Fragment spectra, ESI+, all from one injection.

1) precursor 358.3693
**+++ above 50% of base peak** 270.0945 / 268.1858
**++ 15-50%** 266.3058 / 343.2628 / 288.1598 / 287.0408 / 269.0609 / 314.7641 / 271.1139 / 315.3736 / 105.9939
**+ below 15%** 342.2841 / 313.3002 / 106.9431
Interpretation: Ion formula probably C22H48NO2+. Some main peaks are unassigned, so the spectrum may be mixed. RT 25.2 min.

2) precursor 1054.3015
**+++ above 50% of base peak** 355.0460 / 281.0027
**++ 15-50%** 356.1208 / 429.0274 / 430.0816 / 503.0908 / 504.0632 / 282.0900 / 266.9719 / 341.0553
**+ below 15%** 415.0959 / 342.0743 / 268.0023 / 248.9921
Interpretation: Reads as siloxane background ion. A better scan would help confirm this. RT 25.2 min.

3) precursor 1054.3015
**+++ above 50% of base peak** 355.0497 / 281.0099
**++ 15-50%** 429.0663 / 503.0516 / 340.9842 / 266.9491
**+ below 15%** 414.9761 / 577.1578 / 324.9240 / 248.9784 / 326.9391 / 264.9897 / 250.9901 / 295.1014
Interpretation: Reads as siloxane background ion. A better scan would help confirm this. RT 25.2 min.

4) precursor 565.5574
**+++ above 50% of base peak** 565.5576 [precursor] / 239.2379 [C16H31O+] / 95.0858 [C7H11+] / 109.1015 [C8H13+]
**++ 15-50%** 97.1015 [C7H13+] / 99.1171 [C7H15+] / 297.2799 [C19H37O2+] / 123.1173 [C9H15+] / 113.1328 [C8H17+] / 257.2484 [C16H33O2+] / 111.1173 [C8H15+] / 127.1485 [C9H19+]
**+ below 15%** 137.1334 [C10H17+] / 310.3111
Interpretation: Ion formula probably C37H73O3+. This ion alone may not settle the call. RT 25.3 min.

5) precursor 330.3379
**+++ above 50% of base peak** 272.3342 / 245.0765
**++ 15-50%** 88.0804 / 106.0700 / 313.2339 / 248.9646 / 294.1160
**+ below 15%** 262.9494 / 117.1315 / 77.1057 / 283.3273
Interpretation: Ion formula probably C20H44NO2+. Some main peaks are unassigned, so the spectrum may be mixed. RT 25.4 min.

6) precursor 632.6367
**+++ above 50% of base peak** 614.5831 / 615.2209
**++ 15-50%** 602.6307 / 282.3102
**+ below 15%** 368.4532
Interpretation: Ion formula C42H82NO2+; adduct and structure open. A better scan would help confirm this. Some main peaks are unassigned, so the spectrum may be mixed. RT 25.4 min.

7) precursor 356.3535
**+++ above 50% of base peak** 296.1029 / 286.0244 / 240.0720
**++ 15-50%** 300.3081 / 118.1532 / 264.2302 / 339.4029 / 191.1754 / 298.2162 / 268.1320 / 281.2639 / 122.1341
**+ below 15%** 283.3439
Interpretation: Ion formula probably C22H46NO2+. Some main peaks are unassigned, so the spectrum may be mixed. RT 25.5 min.

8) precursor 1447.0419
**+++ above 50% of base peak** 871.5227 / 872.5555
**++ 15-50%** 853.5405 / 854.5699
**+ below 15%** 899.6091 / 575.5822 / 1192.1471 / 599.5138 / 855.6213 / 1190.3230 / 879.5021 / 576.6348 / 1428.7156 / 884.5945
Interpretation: Ion formula probably C79H150NO17P2+. Some main peaks are unassigned, so the spectrum may be mixed. RT 25.5 min.

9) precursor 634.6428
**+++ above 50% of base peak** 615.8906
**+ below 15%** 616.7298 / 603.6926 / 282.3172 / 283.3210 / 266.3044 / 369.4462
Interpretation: Ion formula probably C42H82NO2+. What was isolated is the M+2 isotope of that ion. RT 25.5 min.

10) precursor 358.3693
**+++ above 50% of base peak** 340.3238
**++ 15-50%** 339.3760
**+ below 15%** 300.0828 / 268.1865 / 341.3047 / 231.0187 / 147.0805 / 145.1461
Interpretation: Ion formula C22H48NO2+; adduct and structure open. RT 25.5 min.

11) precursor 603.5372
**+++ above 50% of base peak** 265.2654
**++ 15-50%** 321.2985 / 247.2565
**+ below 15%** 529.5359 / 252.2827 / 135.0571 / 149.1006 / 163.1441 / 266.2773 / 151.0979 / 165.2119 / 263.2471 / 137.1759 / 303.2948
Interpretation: Ion formula probably C39H71O4+. A better scan would help confirm this. Some main peaks are unassigned, so the spectrum may be mixed. RT 25.6 min.

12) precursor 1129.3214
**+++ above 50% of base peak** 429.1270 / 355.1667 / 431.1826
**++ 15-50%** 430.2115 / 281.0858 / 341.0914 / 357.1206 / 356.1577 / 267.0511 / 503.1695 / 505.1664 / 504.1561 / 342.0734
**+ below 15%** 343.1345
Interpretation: Reads as siloxane background ion. A better scan would help confirm this. RT 25.6 min.

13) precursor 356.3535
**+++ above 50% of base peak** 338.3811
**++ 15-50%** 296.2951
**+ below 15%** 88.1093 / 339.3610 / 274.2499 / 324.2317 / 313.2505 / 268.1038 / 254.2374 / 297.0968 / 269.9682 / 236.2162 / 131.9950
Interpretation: Ion formula C22H46NO2+; adduct and structure open. Some main peaks are unassigned, so the spectrum may be mixed. RT 25.8 min.

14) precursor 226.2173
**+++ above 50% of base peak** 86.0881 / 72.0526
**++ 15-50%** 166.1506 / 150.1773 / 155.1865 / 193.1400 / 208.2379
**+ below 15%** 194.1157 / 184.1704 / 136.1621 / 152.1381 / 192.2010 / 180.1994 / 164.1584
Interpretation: Ion formula probably C14H28NO+. A better scan would help confirm this. Some main peaks are unassigned, so the spectrum may be mixed. RT 25.8 min.

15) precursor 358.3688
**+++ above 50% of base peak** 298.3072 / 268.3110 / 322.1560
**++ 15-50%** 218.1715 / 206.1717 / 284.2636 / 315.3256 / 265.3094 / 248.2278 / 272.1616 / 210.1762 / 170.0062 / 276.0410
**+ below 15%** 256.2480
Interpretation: Ion formula probably C22H48NO2+. RT 25.9 min.

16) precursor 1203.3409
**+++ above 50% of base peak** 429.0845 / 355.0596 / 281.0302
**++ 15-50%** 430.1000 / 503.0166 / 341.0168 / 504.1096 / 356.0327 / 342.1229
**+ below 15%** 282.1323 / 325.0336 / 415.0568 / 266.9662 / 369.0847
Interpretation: Reads as siloxane background ion. A better scan would help confirm this. RT 26.0 min.

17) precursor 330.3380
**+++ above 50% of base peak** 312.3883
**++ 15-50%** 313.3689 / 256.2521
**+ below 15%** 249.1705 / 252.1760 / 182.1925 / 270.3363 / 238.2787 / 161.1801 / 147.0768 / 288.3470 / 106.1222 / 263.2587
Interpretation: Ion formula probably C20H44NO2+. Some main peaks are unassigned, so the spectrum may be mixed. RT 26.0 min.

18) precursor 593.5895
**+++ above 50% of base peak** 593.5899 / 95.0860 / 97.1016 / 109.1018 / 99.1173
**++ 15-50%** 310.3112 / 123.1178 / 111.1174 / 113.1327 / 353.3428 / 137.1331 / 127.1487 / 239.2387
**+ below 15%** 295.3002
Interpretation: Tentative formulas, best first: C39H77O3+ (90% of fragment height). If right, neutral C39H76O3, [M+H]+. Assuming C39H77O3+: assigned ions: 353.3428 C23H45O2+, 295.3002 C20H39O+, 239.2387 C16H31O+, 137.1331 C10H17+, 127.1487 C9H19+, 123.1178 C9H15+, 113.1327 C8H17+, 111.1174 C8H15+, 109.1018 C8H13+, 99.1173 C7H15+, 97.1016 C7H13+, 95.0860 C7H11+. RT 26.0 min.

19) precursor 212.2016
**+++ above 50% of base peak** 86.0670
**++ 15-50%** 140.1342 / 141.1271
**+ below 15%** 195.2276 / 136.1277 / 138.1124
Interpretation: Ion formula probably C13H26NO+. Some main peaks are unassigned, so the spectrum may be mixed. RT 26.1 min.

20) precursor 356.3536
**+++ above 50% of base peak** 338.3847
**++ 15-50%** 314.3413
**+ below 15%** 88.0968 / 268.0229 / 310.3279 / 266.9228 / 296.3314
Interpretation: Ion formula C22H46NO2+; adduct and structure open. A better scan would help confirm this. Some main peaks are unassigned, so the spectrum may be mixed. RT 26.1 min.

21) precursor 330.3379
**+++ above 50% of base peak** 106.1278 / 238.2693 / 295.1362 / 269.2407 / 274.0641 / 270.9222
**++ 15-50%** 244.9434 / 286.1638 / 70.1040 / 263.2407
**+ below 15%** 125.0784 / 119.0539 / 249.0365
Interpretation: Ion formula probably C20H44NO2+. Some main peaks are unassigned, so the spectrum may be mixed. RT 26.1 min.

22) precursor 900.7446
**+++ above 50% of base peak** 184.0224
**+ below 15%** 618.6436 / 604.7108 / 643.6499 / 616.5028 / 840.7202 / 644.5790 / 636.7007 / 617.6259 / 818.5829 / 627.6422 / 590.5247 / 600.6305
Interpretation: Ion formula C52H103NO8P+; adduct and structure open. A better scan would help confirm this. RT 26.2 min.

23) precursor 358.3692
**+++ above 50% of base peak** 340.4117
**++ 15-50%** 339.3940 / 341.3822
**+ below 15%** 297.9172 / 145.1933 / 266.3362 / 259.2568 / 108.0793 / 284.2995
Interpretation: Ion formula probably C22H48NO2+. Some main peaks are unassigned, so the spectrum may be mixed. RT 26.2 min.

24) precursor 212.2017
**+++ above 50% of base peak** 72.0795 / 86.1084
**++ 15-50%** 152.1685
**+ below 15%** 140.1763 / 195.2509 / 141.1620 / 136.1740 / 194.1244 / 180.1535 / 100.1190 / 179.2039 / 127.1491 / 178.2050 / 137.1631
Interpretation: Ion formula C13H26NO+; adduct and structure open. A better scan would help confirm this. RT 26.2 min.

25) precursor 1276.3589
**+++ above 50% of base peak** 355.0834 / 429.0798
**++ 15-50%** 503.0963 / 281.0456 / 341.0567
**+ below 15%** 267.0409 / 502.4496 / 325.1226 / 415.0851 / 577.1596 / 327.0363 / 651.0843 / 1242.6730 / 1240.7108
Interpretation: Reads as siloxane background ion. A better scan would help confirm this. RT 26.3 min.

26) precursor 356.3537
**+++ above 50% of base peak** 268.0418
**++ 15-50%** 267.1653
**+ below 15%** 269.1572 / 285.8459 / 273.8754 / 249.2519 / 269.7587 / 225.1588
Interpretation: Ion formula C22H46NO2+; adduct and structure open. Some main peaks are unassigned, so the spectrum may be mixed. RT 26.3 min.

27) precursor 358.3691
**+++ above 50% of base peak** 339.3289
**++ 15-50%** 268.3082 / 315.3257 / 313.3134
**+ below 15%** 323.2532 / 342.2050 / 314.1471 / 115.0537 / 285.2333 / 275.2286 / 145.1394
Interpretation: Ion formula C22H48NO2+; adduct and structure open. Some main peaks are unassigned, so the spectrum may be mixed. RT 26.4 min.

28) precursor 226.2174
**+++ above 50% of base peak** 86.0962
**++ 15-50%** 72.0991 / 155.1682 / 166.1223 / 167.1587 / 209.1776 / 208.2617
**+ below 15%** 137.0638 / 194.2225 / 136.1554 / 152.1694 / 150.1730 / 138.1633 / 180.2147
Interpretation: Likely formula C14H27NO ([M+H]+, ion C14H28NO+). RT 26.4 min.

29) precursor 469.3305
**+++ above 50% of base peak** 329.2089 [C19H30NaO3+]
**++ 15-50%** 387.1920 / 411.2589
**+ below 15%** 451.3967 / 326.3414 / 408.9603 / 401.4495 / 384.3260 / 353.3120 / 452.4384 / 291.1342 / 461.1436
Interpretation: Ion formula probably C28H46NaO4+. RT 26.4 min.

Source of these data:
Source: Homo sapiens
Acquired on: LTQ Orbitrap Velos
Strain: HEK293T
Time: 48 h
Treatment: viral protein orf7a plasmid
Material: cells
Dataset: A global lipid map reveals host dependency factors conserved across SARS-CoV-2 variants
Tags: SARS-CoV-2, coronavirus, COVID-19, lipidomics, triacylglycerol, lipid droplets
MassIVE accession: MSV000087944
